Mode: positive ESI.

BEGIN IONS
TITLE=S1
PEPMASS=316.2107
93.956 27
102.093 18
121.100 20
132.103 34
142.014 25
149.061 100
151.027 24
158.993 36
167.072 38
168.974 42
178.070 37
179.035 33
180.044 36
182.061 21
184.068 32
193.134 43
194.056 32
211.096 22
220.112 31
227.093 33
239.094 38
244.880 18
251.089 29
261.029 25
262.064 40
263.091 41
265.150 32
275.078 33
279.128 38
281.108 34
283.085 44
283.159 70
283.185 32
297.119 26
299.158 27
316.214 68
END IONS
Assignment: Low-mass fragments fit 132.103 C6H14NO2+. Retention time: 2.3 min.

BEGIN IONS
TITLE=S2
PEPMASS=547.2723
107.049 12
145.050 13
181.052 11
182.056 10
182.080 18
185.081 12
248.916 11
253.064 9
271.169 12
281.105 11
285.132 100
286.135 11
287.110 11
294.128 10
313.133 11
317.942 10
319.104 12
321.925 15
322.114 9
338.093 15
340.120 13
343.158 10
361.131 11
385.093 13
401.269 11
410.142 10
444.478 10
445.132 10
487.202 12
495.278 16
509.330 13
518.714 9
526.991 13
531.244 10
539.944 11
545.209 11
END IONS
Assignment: Ion formula probably C24H44NaO12+. This ion alone may not settle the call. Retention time: 3.1 min.

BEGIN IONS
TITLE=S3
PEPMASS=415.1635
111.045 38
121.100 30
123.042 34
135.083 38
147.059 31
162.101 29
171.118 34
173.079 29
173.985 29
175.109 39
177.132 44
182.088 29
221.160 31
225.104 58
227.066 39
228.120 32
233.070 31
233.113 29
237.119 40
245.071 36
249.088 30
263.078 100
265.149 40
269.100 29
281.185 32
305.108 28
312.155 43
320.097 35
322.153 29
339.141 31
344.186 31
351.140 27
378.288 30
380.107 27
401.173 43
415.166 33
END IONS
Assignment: Low-mass fragments fit 171.118 C13H15+, 111.045 C6H7O2+. Retention time: 3.2 min.

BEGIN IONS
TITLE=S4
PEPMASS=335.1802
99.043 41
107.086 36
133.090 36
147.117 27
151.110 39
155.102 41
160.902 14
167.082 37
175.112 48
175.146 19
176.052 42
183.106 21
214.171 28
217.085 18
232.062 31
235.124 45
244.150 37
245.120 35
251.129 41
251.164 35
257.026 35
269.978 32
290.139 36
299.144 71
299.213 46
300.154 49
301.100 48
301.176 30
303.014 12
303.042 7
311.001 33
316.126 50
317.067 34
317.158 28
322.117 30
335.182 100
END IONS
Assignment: Low-mass fragments fit 147.117 C11H15+, 107.086 C8H11+. Retention time: 3.5 min.

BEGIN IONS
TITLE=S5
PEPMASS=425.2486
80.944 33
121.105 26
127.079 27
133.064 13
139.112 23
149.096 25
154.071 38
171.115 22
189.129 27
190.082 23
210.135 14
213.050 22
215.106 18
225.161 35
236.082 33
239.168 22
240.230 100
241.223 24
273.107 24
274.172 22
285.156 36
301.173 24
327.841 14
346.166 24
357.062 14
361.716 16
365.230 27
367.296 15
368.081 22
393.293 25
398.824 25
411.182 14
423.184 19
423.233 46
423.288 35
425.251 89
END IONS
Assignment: Neutral losses: C2H4O2 to 365.230. Low-mass fragments fit 139.112 C9H15O+. Retention time: 4.7 min.

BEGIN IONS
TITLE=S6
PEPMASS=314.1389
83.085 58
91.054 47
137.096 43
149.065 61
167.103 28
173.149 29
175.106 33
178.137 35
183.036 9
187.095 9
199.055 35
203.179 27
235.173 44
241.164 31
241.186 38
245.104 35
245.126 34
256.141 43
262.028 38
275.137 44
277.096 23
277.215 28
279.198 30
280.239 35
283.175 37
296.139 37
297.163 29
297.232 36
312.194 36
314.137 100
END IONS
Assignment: Ion formula C18H20NO4+; adduct and structure open. A better scan would help confirm this. Some main peaks are unassigned, so the spectrum may be mixed. Retention time: 5.2 min.

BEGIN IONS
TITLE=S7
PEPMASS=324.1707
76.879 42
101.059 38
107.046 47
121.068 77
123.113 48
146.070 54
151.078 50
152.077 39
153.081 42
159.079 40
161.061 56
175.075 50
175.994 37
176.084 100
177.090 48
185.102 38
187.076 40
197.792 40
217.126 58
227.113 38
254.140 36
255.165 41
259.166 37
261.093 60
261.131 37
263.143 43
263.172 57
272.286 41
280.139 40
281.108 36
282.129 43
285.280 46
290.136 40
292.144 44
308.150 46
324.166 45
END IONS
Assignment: Ion formula probably C19H22N3O2+. Some main peaks are unassigned, so the spectrum may be mixed. Retention time: 5.5 min.

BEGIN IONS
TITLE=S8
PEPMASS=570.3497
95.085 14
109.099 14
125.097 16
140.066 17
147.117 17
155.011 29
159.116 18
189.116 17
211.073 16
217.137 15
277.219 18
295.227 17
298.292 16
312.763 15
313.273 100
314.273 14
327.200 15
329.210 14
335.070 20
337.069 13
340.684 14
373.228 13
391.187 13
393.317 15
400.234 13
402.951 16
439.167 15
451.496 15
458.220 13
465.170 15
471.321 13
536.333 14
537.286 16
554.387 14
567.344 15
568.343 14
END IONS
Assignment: Low-mass fragments fit 147.117 C11H15+, 125.097 C8H13O+. Retention time: 5.9 min.

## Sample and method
Species named by the depositors: Homo sapiens
MS platform: maXis
Preparation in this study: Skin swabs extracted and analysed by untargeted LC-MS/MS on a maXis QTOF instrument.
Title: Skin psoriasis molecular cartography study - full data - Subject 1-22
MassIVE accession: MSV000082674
